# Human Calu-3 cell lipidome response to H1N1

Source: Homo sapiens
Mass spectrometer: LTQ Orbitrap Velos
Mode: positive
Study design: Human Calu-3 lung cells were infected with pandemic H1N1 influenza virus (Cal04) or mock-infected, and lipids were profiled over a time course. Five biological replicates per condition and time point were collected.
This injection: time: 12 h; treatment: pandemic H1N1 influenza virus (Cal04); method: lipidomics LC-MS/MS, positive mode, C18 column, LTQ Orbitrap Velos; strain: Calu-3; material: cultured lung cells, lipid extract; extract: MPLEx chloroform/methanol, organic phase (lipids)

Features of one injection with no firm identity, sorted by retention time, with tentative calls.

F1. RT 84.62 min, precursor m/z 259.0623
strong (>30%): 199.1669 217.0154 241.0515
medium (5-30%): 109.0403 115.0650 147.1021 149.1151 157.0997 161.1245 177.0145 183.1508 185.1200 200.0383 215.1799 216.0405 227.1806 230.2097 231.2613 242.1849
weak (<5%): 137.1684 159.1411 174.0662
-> Tentative composition C12H11N4OS+. (p = 0.55).
Peaks: 200.0383 C11H8N2S+•; 217.0154 C9H5N4OS+ (loss of C3H6); 241.0515 C12H9N4S+ (loss of H2O)

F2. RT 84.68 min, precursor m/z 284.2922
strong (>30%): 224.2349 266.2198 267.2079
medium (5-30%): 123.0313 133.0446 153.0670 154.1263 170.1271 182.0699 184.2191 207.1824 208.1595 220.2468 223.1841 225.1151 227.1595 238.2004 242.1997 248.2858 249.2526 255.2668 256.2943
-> Ion C18H38NO+, likely [M+H]+ of C18H37NO; structure open. Some main peaks are unassigned, so the spectrum may be mixed.

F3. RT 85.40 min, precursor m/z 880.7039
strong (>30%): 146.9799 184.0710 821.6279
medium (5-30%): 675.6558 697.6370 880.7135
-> Tentative composition C50H100NNaO7P+. Class: Glycerophospholipids. (p = 0.75).
Peaks: 146.9799 C2H5NaO4P+; 880.7135 precursor

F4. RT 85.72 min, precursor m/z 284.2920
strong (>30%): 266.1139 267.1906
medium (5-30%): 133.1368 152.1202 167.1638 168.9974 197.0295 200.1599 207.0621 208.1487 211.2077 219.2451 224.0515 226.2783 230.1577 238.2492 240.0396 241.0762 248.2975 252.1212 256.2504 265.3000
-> Tentative composition C18H38NO+. Some main peaks are unassigned, so the spectrum may be mixed.

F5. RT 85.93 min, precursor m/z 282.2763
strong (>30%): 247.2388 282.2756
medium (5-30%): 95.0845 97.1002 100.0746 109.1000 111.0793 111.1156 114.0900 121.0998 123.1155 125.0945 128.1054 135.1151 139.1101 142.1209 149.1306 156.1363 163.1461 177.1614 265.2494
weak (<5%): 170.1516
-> A weak lead: FA 18:1 amide, C18H35NO, [M+H]+. (p = 0.61).
Peaks: 95.0845 C7H11+ (loss of C11H25NO); 97.1002 C7H13+ (loss of C11H23NO); 100.0746 C5H10NO+ (loss of C13H26); 109.1000 C8H13+ (loss of C10H23NO); 111.0793 C7H11O+ (loss of C11H25N); 111.1156 C8H15+ (loss of C10H21NO); 114.0900 C6H12NO+ (loss of C12H24); 121.0998 C9H13+ (loss of C9H23NO); 123.1155 C9H15+ (loss of C9H21NO); 125.0945 C8H13O+ (loss of C10H23N); 128.1054 C7H14NO+ (loss of C11H22); 135.1151 C10H15+ (loss of C8H21NO); 139.1101 C9H15O+ (loss of C9H21N); 142.1209 C8H16NO+ (loss of C10H20); 149.1306 C11H17+ (loss of C7H19NO); 156.1363 C9H18NO+ (loss of C9H18); 170.1516 C10H20NO+ (loss of C8H16); 247.2388 C18H31+ (loss of H2O + NH3); 265.2494 C18H33O+ (loss of NH3); 282.2756 precursor

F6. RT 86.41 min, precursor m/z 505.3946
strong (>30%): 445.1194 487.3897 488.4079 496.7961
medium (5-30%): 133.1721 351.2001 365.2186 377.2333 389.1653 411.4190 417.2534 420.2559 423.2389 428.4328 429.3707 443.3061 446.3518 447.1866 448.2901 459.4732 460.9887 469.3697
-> Tentative composition C30H53N2O4+. A better scan would help confirm this.

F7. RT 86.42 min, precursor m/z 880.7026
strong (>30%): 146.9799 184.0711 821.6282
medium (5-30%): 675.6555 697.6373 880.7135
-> Tentative composition C50H100NNaO7P+. (p = 0.75).
Peaks: 146.9799 C2H5NaO4P+; 675.6555 C43H88NaO3+; 821.6282 C47H91NaO7P+ (loss of C3H9N); 880.7135 precursor

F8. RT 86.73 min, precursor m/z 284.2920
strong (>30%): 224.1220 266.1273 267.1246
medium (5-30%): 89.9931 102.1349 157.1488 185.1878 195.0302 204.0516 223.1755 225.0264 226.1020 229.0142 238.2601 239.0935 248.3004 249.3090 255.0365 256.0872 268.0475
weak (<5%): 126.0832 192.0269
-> Tentative composition C18H38NO+. Some main peaks are unassigned, so the spectrum may be mixed.
